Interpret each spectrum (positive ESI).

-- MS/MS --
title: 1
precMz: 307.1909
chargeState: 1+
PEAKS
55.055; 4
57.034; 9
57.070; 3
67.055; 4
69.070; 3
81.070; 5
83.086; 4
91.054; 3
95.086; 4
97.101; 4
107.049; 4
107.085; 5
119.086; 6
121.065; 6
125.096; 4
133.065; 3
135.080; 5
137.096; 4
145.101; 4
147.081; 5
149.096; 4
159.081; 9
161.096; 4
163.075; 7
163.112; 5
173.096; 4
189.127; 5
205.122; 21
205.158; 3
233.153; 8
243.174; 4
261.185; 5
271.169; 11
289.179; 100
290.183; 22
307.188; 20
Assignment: A weak lead: FA 18:5;O2, C18H26O4, [M+H]+. Confidence 0.55. RT 262 s.
Annotated peaks: 307.188 = C18H27O4+ precursor; 289.179 = C18H25O3+ loss of H2O; 271.169 = C18H23O2+ loss of 2 H2O; 261.185 = C17H25O2+ loss of CH2O2; 233.153 = C15H21O2+ loss of C3H6O2; 205.122 = C13H17O2+; 189.127 = C13H17O+; 173.096 = C12H13O+; 163.112 = C11H15O+; 163.075 = C10H11O2+; 159.081 = C11H11O+; 147.081 = C10H11O+; 135.080 = C9H11O+; 121.065 = C8H9O+; 119.086 = C9H11+; 107.085 = C8H11+; 95.086 = C7H11+; 81.070 = C6H9+; 67.055 = C5H7+; 57.034 = C3H5O+

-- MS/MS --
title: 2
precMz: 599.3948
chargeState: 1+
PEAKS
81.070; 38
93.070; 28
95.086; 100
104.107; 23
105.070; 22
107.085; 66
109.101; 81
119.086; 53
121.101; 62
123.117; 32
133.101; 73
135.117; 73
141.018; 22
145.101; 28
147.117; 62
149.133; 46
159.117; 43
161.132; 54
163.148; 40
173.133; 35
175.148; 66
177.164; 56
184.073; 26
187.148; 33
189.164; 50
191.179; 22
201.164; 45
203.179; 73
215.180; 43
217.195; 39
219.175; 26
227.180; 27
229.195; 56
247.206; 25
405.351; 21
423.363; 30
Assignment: [M+H-2H2O]+ of C36H58O9; a weak lead is soyasapogenol B 3-O-beta-glucuronide, CC1(C)CC(O)C2(C)CCC3(C)C(=CCC4C5(C)CCC(OC6OC(C(=O)O)C(O)C(O)C6O)C(C)(CO)C5CCC43C)C2C1 or something close to it. Confidence 0.50. RT 269 s.
Annotated peaks: 423.363 = C30H47O+; 405.351 = C30H45+; 247.206 = C17H27O+; 229.195 = C17H25+; 227.180 = C17H23+; 219.175 = C15H23O+; 217.195 = C16H25+; 215.180 = C16H23+; 203.179 = C15H23+; 201.164 = C15H21+; 191.179 = C14H23+; 189.164 = C14H21+; 187.148 = C14H19+; 184.073 = C9H12O4+•; 177.164 = C13H21+; 175.148 = C13H19+; 173.133 = C13H17+; 163.148 = C12H19+; 161.132 = C12H17+; 159.117 = C12H15+; 149.133 = C11H17+; 147.117 = C11H15+; 145.101 = C11H13+; 141.018 = C6H5O4+; 135.117 = C10H15+; 133.101 = C10H13+; 123.117 = C9H15+; 121.101 = C9H13+; 119.086 = C9H11+; 109.101 = C8H13+; 107.085 = C8H11+; 105.070 = C8H9+; 95.086 = C7H11+; 93.070 = C7H9+; 81.070 = C6H9+
Ranked candidates for C36H58O9 [M+H-2H2O]+: 24% soyasapogenol B 3-O-beta-glucuronide, CC1(C)CC(O)C2(C)CCC3(C)C(=CCC4C5(C)CCC(OC6OC(C(=O)O)C(O)C(O)C6O)C(C)(CO)C5CCC43C)C2C1; 76% not listed

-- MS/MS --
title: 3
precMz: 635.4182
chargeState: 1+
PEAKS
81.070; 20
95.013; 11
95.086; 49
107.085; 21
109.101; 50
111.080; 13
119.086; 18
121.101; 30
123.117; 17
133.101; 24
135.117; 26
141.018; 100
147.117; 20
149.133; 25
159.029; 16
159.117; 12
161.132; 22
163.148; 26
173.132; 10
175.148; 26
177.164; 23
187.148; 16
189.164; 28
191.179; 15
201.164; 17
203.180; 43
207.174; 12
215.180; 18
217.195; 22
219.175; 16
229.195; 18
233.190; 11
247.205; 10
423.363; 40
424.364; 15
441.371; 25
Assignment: C36H59O9+; most likely C36H58O9 as [M+H]+. No structure assigned. Confidence 0.89. RT 270 s.
Annotated peaks: 441.371 = C30H49O2+; 423.363 = C30H47O+; 247.205 = C17H27O+; 233.190 = C16H25O+; 229.195 = C17H25+; 219.175 = C15H23O+; 217.195 = C16H25+; 215.180 = C16H23+; 207.174 = C14H23O+; 203.180 = C15H23+; 201.164 = C15H21+; 191.179 = C14H23+; 189.164 = C14H21+; 187.148 = C14H19+; 177.164 = C13H21+; 175.148 = C13H19+; 173.132 = C13H17+; 163.148 = C12H19+; 161.132 = C12H17+; 159.117 = C12H15+; 159.029 = C6H7O5+; 149.133 = C11H17+; 147.117 = C11H15+; 141.018 = C6H5O4+; 135.117 = C10H15+; 133.101 = C10H13+; 123.117 = C9H15+; 121.101 = C9H13+; 119.086 = C9H11+; 111.080 = C7H11O+; 109.101 = C8H13+; 107.085 = C8H11+; 95.086 = C7H11+; 95.013 = C5H3O2+; 81.070 = C6H9+
Ranked candidates for C36H58O9 [M+H]+: 17% soyasapogenol B 3-O-beta-glucuronide, CC1(C)CC(O)C2(C)CCC3(C)C(=CCC4C5(C)CCC(OC6OC(C(=O)O)C(O)C(O)C6O)C(C)(CO)C5CCC43C)C2C1; 83% not listed

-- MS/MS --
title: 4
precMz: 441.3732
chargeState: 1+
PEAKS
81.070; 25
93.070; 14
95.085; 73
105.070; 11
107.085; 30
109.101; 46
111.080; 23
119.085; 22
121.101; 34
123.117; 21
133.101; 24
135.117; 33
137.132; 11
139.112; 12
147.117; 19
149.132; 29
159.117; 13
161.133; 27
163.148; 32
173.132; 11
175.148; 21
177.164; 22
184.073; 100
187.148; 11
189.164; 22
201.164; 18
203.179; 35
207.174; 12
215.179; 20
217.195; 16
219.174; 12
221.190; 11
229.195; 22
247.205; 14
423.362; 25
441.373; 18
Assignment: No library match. No confident formula. Losses from the precursor: H2O to 423.362. Fragments with one fitting formula: 173.132 C13H17+, 163.148 C12H19+, 161.133 C12H17+, 159.117 C12H15+, 149.132 C11H17+, 147.117 C11H15+, 137.132 C10H17+, 135.117 C10H15+, 133.101 C10H13+, 123.117 C9H15+, 121.101 C9H13+, 119.085 C9H11+, 109.101 C8H13+, 107.085 C8H11+, 105.070 C8H9+, 95.085 C7H11+, 93.070 C7H9+, 81.070 C6H9+. RT 258 s.

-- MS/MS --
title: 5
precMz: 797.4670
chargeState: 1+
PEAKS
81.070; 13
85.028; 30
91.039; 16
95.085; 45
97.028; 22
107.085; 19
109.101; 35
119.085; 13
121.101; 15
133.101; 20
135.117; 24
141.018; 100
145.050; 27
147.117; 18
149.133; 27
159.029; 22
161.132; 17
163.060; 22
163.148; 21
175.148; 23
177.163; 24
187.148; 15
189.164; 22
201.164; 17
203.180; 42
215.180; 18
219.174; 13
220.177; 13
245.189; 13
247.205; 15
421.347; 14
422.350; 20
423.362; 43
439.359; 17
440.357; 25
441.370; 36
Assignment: [M+H]+ of C42H68O14; a weak lead is Soyasaponin III, CC1(C)CC(O)C2(C)CCC3(C)C(=CCC4C5(C)CCC(OC6OC(C(=O)O)C(O)C(O)C6OC6OC(CO)C(O)C(O)C6O)C(C)(CO)C5CCC43C)C2C1 or something close to it. Confidence 0.52. RT 270 s.
Annotated peaks: 441.370 = C30H49O2+; 439.359 = C30H47O2+; 423.362 = C30H47O+; 421.347 = C30H45O+; 247.205 = C17H27O+; 245.189 = C17H25O+; 219.174 = C15H23O+; 215.180 = C16H23+; 203.180 = C15H23+; 201.164 = C15H21+; 189.164 = C14H21+; 187.148 = C14H19+; 177.163 = C13H21+; 175.148 = C13H19+; 163.148 = C12H19+; 163.060 = C6H11O5+; 161.132 = C12H17+; 159.029 = C6H7O5+; 149.133 = C11H17+; 147.117 = C11H15+; 145.050 = C6H9O4+; 141.018 = C6H5O4+; 135.117 = C10H15+; 133.101 = C10H13+; 121.101 = C9H13+; 119.085 = C9H11+; 109.101 = C8H13+; 107.085 = C8H11+; 97.028 = C5H5O2+; 95.085 = C7H11+; 91.039 = C3H7O3+; 85.028 = C4H5O2+; 81.070 = C6H9+
Ranked candidates for C42H68O14 [M+H]+: 29% Soyasaponin III, CC1(C)CC(O)C2(C)CCC3(C)C(=CCC4C5(C)CCC(OC6OC(C(=O)O)C(O)C(O)C6OC6OC(CO)C(O)C(O)C6O)C(C)(CO)C5CCC43C)C2C1; 71% not listed

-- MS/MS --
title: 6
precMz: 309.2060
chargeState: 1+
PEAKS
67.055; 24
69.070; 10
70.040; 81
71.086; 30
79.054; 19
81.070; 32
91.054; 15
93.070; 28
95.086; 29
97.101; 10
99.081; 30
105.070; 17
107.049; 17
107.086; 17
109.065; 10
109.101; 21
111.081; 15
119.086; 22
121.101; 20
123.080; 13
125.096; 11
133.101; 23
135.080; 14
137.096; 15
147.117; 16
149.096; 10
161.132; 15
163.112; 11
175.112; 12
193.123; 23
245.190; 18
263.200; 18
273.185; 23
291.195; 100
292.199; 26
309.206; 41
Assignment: A weak lead: FA 18:4;O2, C18H28O4, [M+H]+. Confidence 0.56. RT 290 s.
Annotated peaks: 309.206 = C18H29O4+ precursor; 291.195 = C18H27O3+ loss of H2O; 273.185 = C18H25O2+ loss of 2 H2O; 263.200 = C17H27O2+ loss of CH2O2; 245.190 = C17H25O+ loss of CH2O2 + H2O; 193.123 = C12H17O2+; 175.112 = C12H15O+; 163.112 = C11H15O+; 161.132 = C12H17+; 149.096 = C10H13O+; 147.117 = C11H15+; 137.096 = C9H13O+; 135.080 = C9H11O+; 133.101 = C10H13+; 125.096 = C8H13O+; 123.080 = C8H11O+; 121.101 = C9H13+; 119.086 = C9H11+; 111.081 = C7H11O+; 109.101 = C8H13+; 109.065 = C7H9O+; 107.086 = C8H11+; 107.049 = C7H7O+; 105.070 = C8H9+; 99.081 = C6H11O+; 97.101 = C7H13+; 95.086 = C7H11+; 93.070 = C7H9+; 91.054 = C7H7+; 81.070 = C6H9+; 79.054 = C6H7+; 71.086 = C5H11+; 69.070 = C5H9+; 67.055 = C5H7+

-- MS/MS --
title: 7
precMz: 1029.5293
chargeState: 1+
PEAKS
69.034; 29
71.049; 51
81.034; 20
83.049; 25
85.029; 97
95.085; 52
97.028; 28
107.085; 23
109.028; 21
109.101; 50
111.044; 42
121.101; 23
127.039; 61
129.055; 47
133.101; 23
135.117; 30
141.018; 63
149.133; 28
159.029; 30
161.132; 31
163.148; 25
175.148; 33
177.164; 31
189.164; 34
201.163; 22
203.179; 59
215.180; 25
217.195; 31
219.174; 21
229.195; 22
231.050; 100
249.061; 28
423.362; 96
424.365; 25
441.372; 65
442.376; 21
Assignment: [M+H]+ of C51H80O21; a weak lead is Pisumsaponin I, CC1OC(OC2C(OC3C(OC4CCC5(C)C(CCC6(C)C5CC=C5C7CC(C)(C)CC(OC(=O)CC(=O)O)C7(C)CCC56C)C4(C)CO)OC(C(=O)O)C(O)C3O)OC(CO)C(O)C2O)C(O)C(O)C1O or something close to it. Confidence 0.68. RT 268 s.
Annotated peaks: 441.372 = C30H49O2+; 423.362 = C30H47O+; 249.061 = C9H13O8+; 231.050 = C9H11O7+; 229.195 = C17H25+; 219.174 = C15H23O+; 217.195 = C16H25+; 215.180 = C16H23+; 203.179 = C15H23+; 201.163 = C15H21+; 189.164 = C14H21+; 177.164 = C13H21+; 175.148 = C13H19+; 163.148 = C12H19+; 161.132 = C12H17+; 159.029 = C6H7O5+; 149.133 = C11H17+; 141.018 = C6H5O4+; 135.117 = C10H15+; 133.101 = C10H13+; 129.055 = C6H9O3+; 127.039 = C6H7O3+; 121.101 = C9H13+; 111.044 = C6H7O2+; 109.101 = C8H13+; 109.028 = C6H5O2+; 107.085 = C8H11+; 97.028 = C5H5O2+; 95.085 = C7H11+; 85.029 = C4H5O2+; 83.049 = C5H7O+; 81.034 = C5H5O+; 71.049 = C4H7O+; 69.034 = C4H5O+

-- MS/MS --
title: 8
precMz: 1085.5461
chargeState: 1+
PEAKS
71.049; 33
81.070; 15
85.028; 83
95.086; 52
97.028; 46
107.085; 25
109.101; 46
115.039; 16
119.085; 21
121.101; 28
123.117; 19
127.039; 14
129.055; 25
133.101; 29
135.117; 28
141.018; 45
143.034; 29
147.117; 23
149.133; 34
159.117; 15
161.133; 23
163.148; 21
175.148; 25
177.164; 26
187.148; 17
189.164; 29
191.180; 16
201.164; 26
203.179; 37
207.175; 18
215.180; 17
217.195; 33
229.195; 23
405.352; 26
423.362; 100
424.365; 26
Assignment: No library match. No confident formula. Fragments with one fitting formula: 163.148 C12H19+, 161.133 C12H17+, 159.117 C12H15+, 149.133 C11H17+, 147.117 C11H15+, 135.117 C10H15+, 133.101 C10H13+, 123.117 C9H15+, 121.101 C9H13+, 119.085 C9H11+, 115.039 C5H7O3+, 109.101 C8H13+, 107.085 C8H11+, 95.086 C7H11+, 85.028 C4H5O2+, 81.070 C6H9+, 71.049 C4H7O+. RT 257 s.

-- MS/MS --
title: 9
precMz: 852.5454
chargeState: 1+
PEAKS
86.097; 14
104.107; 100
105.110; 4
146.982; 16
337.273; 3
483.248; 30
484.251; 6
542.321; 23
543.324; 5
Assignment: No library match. No confident formula. Fragments with one fitting formula: 104.107 C5H14NO+, 86.097 C5H12N+. Commonly read as 104.107 (choline), though other structures fit. RT 305 s.

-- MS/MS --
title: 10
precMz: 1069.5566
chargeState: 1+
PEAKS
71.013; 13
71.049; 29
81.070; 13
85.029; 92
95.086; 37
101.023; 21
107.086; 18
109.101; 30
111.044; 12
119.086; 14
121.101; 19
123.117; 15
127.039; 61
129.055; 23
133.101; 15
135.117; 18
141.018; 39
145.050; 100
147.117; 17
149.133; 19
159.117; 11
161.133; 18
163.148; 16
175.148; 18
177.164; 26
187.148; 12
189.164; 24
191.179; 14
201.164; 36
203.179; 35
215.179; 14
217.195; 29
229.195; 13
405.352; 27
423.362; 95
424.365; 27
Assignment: Likely Soyasaponin bg, CC1=C(O)C(=O)CC(OC2CC(C)(C)CC3C4=CCC5C6(C)CCC(OC7OC(C(=O)O)C(O)C(O)C7OC7OC(CO)C(O)C(O)C7OC7OC(C)C(O)C(O)C7O)C(C)(CO)C6CCC5(C)C4(C)CCC23C)O1 or a close isomer (C54H84O21, [M+H]+). Confidence 0.89. RT 276 s.
Annotated peaks: 423.362 = C30H47O+; 405.352 = C30H45+; 229.195 = C17H25+; 217.195 = C16H25+; 215.179 = C16H23+; 203.179 = C15H23+; 201.164 = C15H21+; 191.179 = C14H23+; 189.164 = C14H21+; 187.148 = C14H19+; 177.164 = C13H21+; 175.148 = C13H19+; 163.148 = C12H19+; 161.133 = C12H17+; 159.117 = C12H15+; 149.133 = C11H17+; 147.117 = C11H15+; 145.050 = C6H9O4+; 141.018 = C6H5O4+; 135.117 = C10H15+; 133.101 = C10H13+; 129.055 = C6H9O3+; 127.039 = C6H7O3+; 123.117 = C9H15+; 121.101 = C9H13+; 119.086 = C9H11+; 111.044 = C6H7O2+; 109.101 = C8H13+; 107.086 = C8H11+; 101.023 = C4H5O3+; 95.086 = C7H11+; 85.029 = C4H5O2+; 81.070 = C6H9+; 71.049 = C4H7O+; 71.013 = C3H3O2+
Ranked candidates: 21% Soyasaponin bg, CC1=C(O)C(=O)CC(OC2CC(C)(C)CC3C4=CCC5C6(C)CCC(OC7OC(C(=O)O)C(O)C(O)C7OC7OC(CO)C(O)C(O)C7OC7OC(C)C(O)C(O)C7O)C(C)(CO)C6CCC5(C)C4(C)CCC23C)O1 as [M+H]+; 3% Primulic acid, CC1OC(OC2C(OC3CCC4(C)C(CCC5(C)C4CC=C4C6CC(C)(C)CCC6(CO)C(O)CC45C)C3(C)C)OC(C(=O)O)C(OC3OC(COC4OC(CO)C(O)C(O)C4O)C(O)C(O)C3O)C2O)C(O)C(O)C1O as [M+H-2H2O]+; 76% not listed

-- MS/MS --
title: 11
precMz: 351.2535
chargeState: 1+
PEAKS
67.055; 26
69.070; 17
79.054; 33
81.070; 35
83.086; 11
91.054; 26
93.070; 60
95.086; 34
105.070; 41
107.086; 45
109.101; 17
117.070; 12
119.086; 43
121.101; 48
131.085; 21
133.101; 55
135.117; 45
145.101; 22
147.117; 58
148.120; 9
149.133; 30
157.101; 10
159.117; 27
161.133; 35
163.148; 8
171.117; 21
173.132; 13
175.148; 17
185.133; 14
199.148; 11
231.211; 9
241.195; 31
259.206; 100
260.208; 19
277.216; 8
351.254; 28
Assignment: C21H35O4+; most likely C21H34O4 as [M+H]+. No structure assigned. Confidence 0.93. RT 290 s.
Annotated peaks: 351.254 = C21H35O4+ precursor; 277.216 = C18H29O2+ loss of C3H6O2; 259.206 = C18H27O+ loss of C3H8O3; 241.195 = C18H25+; 231.211 = C17H27+; 185.133 = C14H17+; 175.148 = C13H19+; 173.132 = C13H17+; 171.117 = C13H15+; 163.148 = C12H19+; 161.133 = C12H17+; 159.117 = C12H15+; 157.101 = C12H13+; 149.133 = C11H17+; 147.117 = C11H15+; 145.101 = C11H13+; 135.117 = C10H15+; 133.101 = C10H13+; 131.085 = C10H11+; 121.101 = C9H13+; 119.086 = C9H11+; 117.070 = C9H9+; 109.101 = C8H13+; 107.086 = C8H11+; 105.070 = C8H9+; 95.086 = C7H11+; 93.070 = C7H9+; 91.054 = C7H7+; 83.086 = C6H11+; 81.070 = C6H9+; 79.054 = C6H7+; 69.070 = C5H9+; 67.055 = C5H7+

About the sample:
Sample origin: Mus musculus
Acquired on: Q Exactive
Preparation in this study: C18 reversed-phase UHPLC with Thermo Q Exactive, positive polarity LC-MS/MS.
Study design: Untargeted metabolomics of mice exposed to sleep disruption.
Strain: C57BL/6N
Treatment: sleep disruption (group not specified)
Method: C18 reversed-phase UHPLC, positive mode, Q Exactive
Study: ONR MouseStudy
Tags: Sleep disruption
